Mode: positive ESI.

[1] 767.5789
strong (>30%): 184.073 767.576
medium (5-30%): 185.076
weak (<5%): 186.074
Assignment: Composition C44H81NO7P+; not identified further. Likely class: Glycerophospholipids. The selected precursor is its M+1 isotope peak. (p = 0.97).

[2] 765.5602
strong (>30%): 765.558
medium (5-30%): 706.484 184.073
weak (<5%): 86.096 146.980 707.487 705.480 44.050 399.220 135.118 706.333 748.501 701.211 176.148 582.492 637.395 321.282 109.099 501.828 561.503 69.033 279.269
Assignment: Precursor loses C3H9N to 706.484. Small ions: 86.096 C5H12N+, 44.050 C2H6N+.

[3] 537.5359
strong (>30%): 299.305 [C18H39N2O+] 282.279 [C18H36NO+] 281.294 [C18H37N2+] 537.535 [C34H69N2O2+ precursor]
medium (5-30%): 300.308 283.282
weak (<5%): 44.050 [C2H6N+] 519.522 281.050
Assignment: Tentatively N-[2-(hexadecanoylamino)ethyl]hexadecanamide, CCCCCCCCCCCCCCCC(=O)NCCNC(=O)CCCCCCCCCCCCCCC or a related isomer (C34H68N2O2, [M+H]+). Likely class: Fatty Acyls. (p = 0.67).
Chance of each structure for C34H68N2O2 [M+H]+: N-[2-(hexadecanoylamino)ethyl]hexadecanamide, CCCCCCCCCCCCCCCC(=O)NCCNC(=O)CCCCCCCCCCCCCCC: 67% | other: 33%

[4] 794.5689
strong (>30%): 794.568 [C43H82NNaO8P+ precursor]
medium (5-30%): 735.494 [C40H73NaO8P+] 611.500 146.981 [C2H5NaO4P+]
weak (<5%): 86.096 [C5H12N+] 184.072 736.494 589.520 612.501 782.561 756.548
Assignment: Tentative composition C43H82NNaO8P+. Likely class: Glycerophospholipids. (p = 0.67).

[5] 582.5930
strong (>30%): 537.533 [C34H69N2O2+] 299.304 [C18H39N2O+] 281.294 [C18H37N2+]
medium (5-30%): 538.537 282.282 46.065 [C2H8N+] 309.239
weak (<5%): 548.476 44.051 283.283 83.085 271.272 184.071 514.759 283.263 95.086 358.065 223.075 88.111 251.241 337.244 282.235
Assignment: [M+NH4]+ of C36H72N2O2; probably N-[2-(hexadecanoylamino)ethyl]octadecanamide, CCCCCCCCCCCCCCCCCC(=O)NCCNC(=O)CCCCCCCCCCCCCCC or a near isomer. (p = 0.70).
Chance of each structure for C36H72N2O2 [M+NH4]+: N-[2-(hexadecanoylamino)ethyl]octadecanamide, CCCCCCCCCCCCCCCCCC(=O)NCCNC(=O)CCCCCCCCCCCCCCC: 70% | other: 30%

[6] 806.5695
strong (>30%): 806.565 [C46H81NO8P+ precursor]
medium (5-30%): 782.566 747.490 [C43H72O8P+] 623.500 146.982
weak (<5%): 779.598 86.097 [C5H12N+] 780.603 748.487 [C42H71NO8P+] 184.072 [C5H15NO4P+] 649.520 [C43H69O4+] 601.516 [C39H69O4+] 723.496 [C41H72O8P+] 780.553 [C44H79NO8P+] 720.523 781.621 773.517 624.504 783.565 753.516 [C46H74O6P+] 602.505 721.459
Assignment: Composition C46H81NO8P+; not identified further. Likely class: Glycerophospholipids. (p = 0.91).

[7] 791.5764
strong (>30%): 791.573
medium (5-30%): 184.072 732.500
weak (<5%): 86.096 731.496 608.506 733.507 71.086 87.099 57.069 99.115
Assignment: Tentative composition C44H82NNaO7P+. The selected precursor is its M+1 isotope peak. (p = 0.69).

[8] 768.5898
strong (>30%): 184.073 [C5H15NO4P+] 768.590 [C44H83NO7P+ precursor]
weak (<5%): 185.076 86.096
Assignment: Tentative composition C44H83NO7P+. (p = 0.64).

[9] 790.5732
strong (>30%): 790.570 [C44H82NNaO7P+ precursor]
medium (5-30%): 731.495 [C41H73NaO7P+]
weak (<5%): 732.498 607.507 504.343 57.070 [C4H9+] 86.096 [C5H12N+] 85.102 [C6H13+] 146.979 585.512 478.330 [C24H49NO6P+] 505.352 479.333 506.354 107.086 71.085 577.520 91.051 185.130 649.499 183.208 769.591
Assignment: Likely formula C44H82NO7P ([M+Na]+, ion C44H82NNaO7P+). Likely class: Glycerophospholipids. (p = 0.70).

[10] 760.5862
strong (>30%): 184.073 [C5H15NO4P+] 760.585 [C42H83NO8P+ precursor]
weak (<5%): 185.076 86.097
Assignment: Likely formula C42H82NO8P ([M+H]+, ion C42H83NO8P+). Likely class: Glycerophospholipids. (p = 0.91).

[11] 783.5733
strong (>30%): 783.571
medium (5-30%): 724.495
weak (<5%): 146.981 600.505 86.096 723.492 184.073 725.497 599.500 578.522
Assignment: Likely the lipid PC 34:1 (C42H82NO8P, [M+Na]+). The selected precursor is its M+1 isotope peak. (p = 0.73).

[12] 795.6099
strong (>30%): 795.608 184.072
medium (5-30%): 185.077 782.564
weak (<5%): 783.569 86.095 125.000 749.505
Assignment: Likely the lipid PC O-38:5 (C46H84NO7P, [M+H]+). The selected precursor is its M+1 isotope peak. (p = 0.90).

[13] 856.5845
strong (>30%): 856.582 [C48H84NNaO8P+ precursor]
medium (5-30%): 797.509 [C45H75NaO8P+]
weak (<5%): 673.514 86.096 [C5H12N+] 798.511 146.981 [C2H5NaO4P+] 674.521 651.531
Assignment: Likely formula C48H84NO8P ([M+Na]+, ion C48H84NNaO8P+). (p = 0.85).

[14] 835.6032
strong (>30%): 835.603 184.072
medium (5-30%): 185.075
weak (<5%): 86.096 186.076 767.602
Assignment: Likely the lipid PC 40:6 (C48H84NO8P, [M+H]+). The selected precursor is its M+1 isotope peak. (p = 0.87).

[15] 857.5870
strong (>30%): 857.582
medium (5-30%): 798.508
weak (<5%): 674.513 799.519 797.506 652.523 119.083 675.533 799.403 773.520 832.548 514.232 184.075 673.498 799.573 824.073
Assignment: Tentative composition C48H84NNaO8P+. The selected precursor is its M+1 isotope peak.

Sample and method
Species: Homo sapiens
Mass spectrometer: 6545 Q-TOF LC/MS
Study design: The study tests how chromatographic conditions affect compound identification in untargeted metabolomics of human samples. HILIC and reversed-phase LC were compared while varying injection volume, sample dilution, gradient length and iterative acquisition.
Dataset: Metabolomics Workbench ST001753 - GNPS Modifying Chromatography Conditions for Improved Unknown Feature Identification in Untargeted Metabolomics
Keywords: GNPS
